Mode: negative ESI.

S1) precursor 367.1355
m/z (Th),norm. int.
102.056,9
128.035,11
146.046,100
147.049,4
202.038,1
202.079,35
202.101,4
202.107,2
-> No formula scored well. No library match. Retention time: 2.3 min. Energy setting: 25.

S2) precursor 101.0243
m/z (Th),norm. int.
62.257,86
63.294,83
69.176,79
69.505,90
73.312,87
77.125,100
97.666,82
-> Composition C4H5O3-; not identified further. This scan alone may not settle the call. Much of the strong signal is not assigned to this ion. Retention time: 2.5 min. Energy setting: 25.

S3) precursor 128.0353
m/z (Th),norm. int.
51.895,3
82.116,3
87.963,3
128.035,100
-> Composition C5H6NO3-; not identified further. Retention time: 2.2 min. Energy setting: 25.

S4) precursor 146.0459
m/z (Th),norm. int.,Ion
74.024,1,
85.029,1,
102.056,100,C4H8NO2- loss of CO2
128.035,49,C5H6NO3- loss of H2O
146.046,45,C5H8NO4- precursor
-> Likely glutamic acid, NC(CCC(=O)O)C(=O)O (C5H9NO4, [M-H]-). Likely class: Carboxylic acids and derivatives. Confidence 0.76. Retention time: 2.2 min. Energy setting: 25.
Candidates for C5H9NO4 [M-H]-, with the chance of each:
76% glutamic acid, NC(CCC(=O)O)C(=O)O
24% other

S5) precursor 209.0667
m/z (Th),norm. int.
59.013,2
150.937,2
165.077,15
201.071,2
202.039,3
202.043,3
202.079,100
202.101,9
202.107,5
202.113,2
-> Composition C7H13O7-; not identified further. Much of the strong signal is not assigned to this ion. Retention time: 2.5 min. Energy setting: 25.

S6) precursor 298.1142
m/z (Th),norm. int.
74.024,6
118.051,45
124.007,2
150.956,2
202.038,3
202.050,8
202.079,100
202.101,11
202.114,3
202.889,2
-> Precursor loses C6H12O6 to 118.051. No formula scored well. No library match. Retention time: 2.2 min. Energy setting: 25.

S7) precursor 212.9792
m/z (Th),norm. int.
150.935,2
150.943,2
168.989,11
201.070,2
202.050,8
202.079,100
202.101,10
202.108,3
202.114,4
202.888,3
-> Composition C4F7O2-; not identified further. Much of the strong signal is not assigned to this ion. Retention time: 2.9 min. Energy setting: 25.

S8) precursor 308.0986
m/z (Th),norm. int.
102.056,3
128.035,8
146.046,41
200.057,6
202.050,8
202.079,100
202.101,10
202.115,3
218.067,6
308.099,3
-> Best ion formula, uncertain: C11H18NO9-. This spectrum alone may not be enough to confirm it. Much of the strong signal is not assigned to this ion. Retention time: 2.3 min. Energy setting: 25.

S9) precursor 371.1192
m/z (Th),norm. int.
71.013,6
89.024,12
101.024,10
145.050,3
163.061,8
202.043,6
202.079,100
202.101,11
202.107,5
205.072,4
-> Composition C13H23O12-; not identified further. This scan alone may not settle the call. Much of the strong signal is not assigned to this ion. Retention time: 2.5 min. Energy setting: 25.

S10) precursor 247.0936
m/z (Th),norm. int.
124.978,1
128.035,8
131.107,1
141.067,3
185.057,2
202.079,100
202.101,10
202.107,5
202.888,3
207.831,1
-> Best ion formula, uncertain: C9H15N2O6-. This spectrum alone may not be enough to confirm it. Much of the strong signal is not assigned to this ion. Retention time: 2.7 min. Energy setting: 25.

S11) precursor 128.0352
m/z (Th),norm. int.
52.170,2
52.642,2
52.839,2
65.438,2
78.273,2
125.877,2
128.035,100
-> Composition C5H6NO3-; not identified further. Another ion of the same compound would help confirm this. Retention time: 2.2 min. Energy setting: 25.

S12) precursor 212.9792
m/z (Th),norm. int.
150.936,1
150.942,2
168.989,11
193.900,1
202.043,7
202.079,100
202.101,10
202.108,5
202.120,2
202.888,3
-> Composition C4F7O2-; not identified further. Much of the strong signal is not assigned to this ion. Retention time: 2.3 min. Energy setting: 25.

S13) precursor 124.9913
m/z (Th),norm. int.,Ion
69.906,5,
72.990,5,
79.957,48,
94.981,26,CH3O3S- loss of CH2O
106.980,7,C2H3O3S- loss of H2O
121.917,5,
124.991,100,C2H5O4S- precursor
-> Likely Isethionic acid, O=S(=O)(O)CCO (C2H6O4S, [M-H]-). Likely class: Organic sulfonic acids and derivatives. Confidence 0.87. Retention time: 3.4 min. Energy setting: 25.
Candidates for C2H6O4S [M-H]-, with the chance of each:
87% Isethionic acid, O=S(=O)(O)CCO
13% other

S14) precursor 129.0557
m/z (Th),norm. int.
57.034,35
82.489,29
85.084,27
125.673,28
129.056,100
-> Composition C6H9O3-; not identified further. This scan alone may not settle the call. Retention time: 3.4 min. Energy setting: 25.

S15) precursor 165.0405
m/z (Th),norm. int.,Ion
59.013,100,C2H3O2-
71.013,81,C3H3O2- loss of C2H6O4
73.029,34,C3H5O2- loss of C2H4O4
75.008,95,C2H3O3- loss of C3H6O3
85.029,55,C4H5O2- loss of CH4O4
89.024,25,C3H5O3- loss of C2H4O3
101.024,65,C4H5O3- loss of CH2O2 + H2O
147.066,21,
150.937,19,
165.040,85,C5H9O6- precursor
-> Best ion formula, uncertain: C5H9O6-. Confidence 0.76. The spectrum may be mixed. Retention time: 2.5 min. Energy setting: 25.

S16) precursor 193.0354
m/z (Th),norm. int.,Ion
59.013,100,C2H3O2-
71.013,54,C3H3O2-
72.993,59,C2HO3-
73.029,20,C3H5O2-
85.029,47,C4H5O2-
89.063,21,
101.024,26,C4H5O3- loss of C2H4O4
103.004,23,C3H3O4- loss of C3H6O3
113.024,65,C5H5O3- loss of CH4O4
193.036,21,C6H9O7- precursor
-> Tentatively 2,3,4,5-tetrahydroxy-6-oxohexanoic acid, O=CC(O)C(O)C(O)C(O)C(=O)O or a related isomer (C6H10O7, [M-H]-). Likely class: Organooxygen compounds. Confidence 0.65. Retention time: 2.4 min. Energy setting: 25.
Candidates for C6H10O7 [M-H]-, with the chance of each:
49% 2,3,4,5-tetrahydroxy-6-oxohexanoic acid, O=CC(O)C(O)C(O)C(O)C(=O)O
14% Glucuronic acid, O=C(O)C1OC(O)C(O)C(O)C1O
37% other

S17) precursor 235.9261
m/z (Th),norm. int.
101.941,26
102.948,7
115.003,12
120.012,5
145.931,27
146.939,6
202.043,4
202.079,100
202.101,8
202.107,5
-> Likely inorganic or metal-containing ion. Confidence 0.80. Retention time: 3.0 min. Energy setting: 25.

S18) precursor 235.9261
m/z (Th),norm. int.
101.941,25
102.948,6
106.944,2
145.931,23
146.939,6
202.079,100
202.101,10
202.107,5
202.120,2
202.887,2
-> Likely inorganic or metal-containing ion. Confidence 0.80. Retention time: 3.4 min. Energy setting: 25.

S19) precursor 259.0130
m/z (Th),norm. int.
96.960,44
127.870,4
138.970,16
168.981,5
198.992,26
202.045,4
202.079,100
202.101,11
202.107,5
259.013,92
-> Composition C6H11O9S-; not identified further. Retention time: 3.2 min. Energy setting: 25.

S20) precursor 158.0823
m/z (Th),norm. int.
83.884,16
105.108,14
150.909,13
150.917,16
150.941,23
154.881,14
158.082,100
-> Best ion formula, uncertain: C7H12NO3-. Retention time: 3.3 min. Energy setting: 25.

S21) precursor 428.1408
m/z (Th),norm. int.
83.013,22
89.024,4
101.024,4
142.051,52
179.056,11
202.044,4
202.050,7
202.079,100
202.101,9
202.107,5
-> No formula scored well. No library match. Retention time: 2.4 min. Energy setting: 25.

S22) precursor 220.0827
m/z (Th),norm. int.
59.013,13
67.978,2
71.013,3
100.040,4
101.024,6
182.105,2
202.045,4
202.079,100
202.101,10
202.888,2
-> Composition C8H14NO6-; not identified further. Much of the strong signal is not assigned to this ion. Retention time: 2.4 min. Energy setting: 25.

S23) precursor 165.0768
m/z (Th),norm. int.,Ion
59.013,100,C2H3O2-
71.013,66,C3H3O2- loss of C3H10O3
73.029,30,C3H5O2- loss of C3H8O3
75.008,65,C2H3O3- loss of C4H10O2
85.029,36,C4H5O2- loss of C2H8O3
87.045,14,C4H7O2- loss of C2H6O3
89.024,35,C3H5O3- loss of C3H8O2
101.024,39,C4H5O3- loss of C2H8O2
147.066,15,C6H11O4- loss of H2O
165.077,89,C6H13O5- precursor
-> Ion C6H13O5-, likely [M-H]- of C6H14O5; structure open. This scan alone may not settle the call. Confidence 0.93. Retention time: 2.5 min. Energy setting: 25.
Candidates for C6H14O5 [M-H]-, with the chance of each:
43% Fucitol, CC(O)C(O)C(O)C(O)CO
10% hexane-1,2,3,4,6-pentol, OCCC(O)C(O)C(O)CO
4% hexane-1,1,4,5,6-pentol, OCC(O)C(O)CCC(O)O
3% hexane-2,3,3,4,5-pentol, CC(O)C(O)C(O)(O)C(C)O
40% other

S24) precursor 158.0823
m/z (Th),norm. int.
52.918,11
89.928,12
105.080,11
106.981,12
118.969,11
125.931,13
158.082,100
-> Best ion formula, uncertain: C7H12NO3-. This scan alone may not settle the call. Retention time: 2.5 min. Energy setting: 25.

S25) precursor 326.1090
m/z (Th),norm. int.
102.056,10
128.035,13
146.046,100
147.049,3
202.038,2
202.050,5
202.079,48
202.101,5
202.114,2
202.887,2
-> Precursor loses C6H12O6 to 146.046. No formula scored well. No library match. Retention time: 2.2 min. Energy setting: 25.

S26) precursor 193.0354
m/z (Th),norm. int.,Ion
59.013,92,C2H3O2-
71.013,53,C3H3O2-
72.993,88,C2HO3-
73.029,31,C3H5O2-
85.029,61,C4H5O2-
89.024,18,C3H5O3-
95.013,18,C5H3O2- loss of CH6O5
101.024,25,C4H5O3- loss of C2H4O4
113.024,100,C5H5O3- loss of CH4O4
193.035,26,C6H9O7- precursor
-> Tentatively 2,3,4,5-tetrahydroxy-6-oxohexanoic acid, O=CC(O)C(O)C(O)C(O)C(=O)O or a related isomer (C6H10O7, [M-H]-). Likely class: Organooxygen compounds. Confidence 0.63. Retention time: 2.7 min. Energy setting: 25.
Candidates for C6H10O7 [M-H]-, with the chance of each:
63% 2,3,4,5-tetrahydroxy-6-oxohexanoic acid, O=CC(O)C(O)C(O)C(O)C(=O)O
15% Glucuronic acid, O=C(O)C1OC(O)C(O)C(O)C1O
4% 2,3,4-trihydroxy-3-(hydroxymethyl)-5-oxopentanoic acid, O=CC(O)C(O)(CO)C(O)C(=O)O
18% other

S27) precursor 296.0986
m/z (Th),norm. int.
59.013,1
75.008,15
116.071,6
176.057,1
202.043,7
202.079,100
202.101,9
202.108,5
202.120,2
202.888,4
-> No formula scored well. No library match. Retention time: 2.6 min. Energy setting: 25.

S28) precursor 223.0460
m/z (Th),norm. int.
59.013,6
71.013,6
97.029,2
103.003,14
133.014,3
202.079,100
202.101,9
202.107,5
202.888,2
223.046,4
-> Best ion formula, uncertain: C7H11O8-. Much of the strong signal is not assigned to this ion. Retention time: 2.3 min. Energy setting: 25.

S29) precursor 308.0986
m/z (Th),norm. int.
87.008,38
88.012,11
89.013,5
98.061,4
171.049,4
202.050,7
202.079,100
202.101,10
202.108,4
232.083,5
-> Composition C11H18NO9-; not identified further. Much of the strong signal is not assigned to this ion. Retention time: 3.0 min. Energy setting: 25.

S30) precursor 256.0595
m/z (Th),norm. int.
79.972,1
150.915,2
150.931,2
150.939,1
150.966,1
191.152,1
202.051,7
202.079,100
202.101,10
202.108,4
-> Composition C8H15ClNO6-; not identified further. Another ion of the same compound would help confirm this. Much of the strong signal is not assigned to this ion. Retention time: 2.4 min. Energy setting: 25.

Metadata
Organism: Homo sapiens
Acquired on: Thermo Fisher Scientific Orbitrap Fusion
Material: infant stool
Clinical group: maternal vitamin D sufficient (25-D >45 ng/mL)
Extract: methanol
Sample: chromatography: Reversed phase; Phenomenex Luna C18 (100 mm x 1 mm, 3-micron, 100 angstrom Pore); vitamin d status: High; sample source: Infant Stool MS Ionization
Title: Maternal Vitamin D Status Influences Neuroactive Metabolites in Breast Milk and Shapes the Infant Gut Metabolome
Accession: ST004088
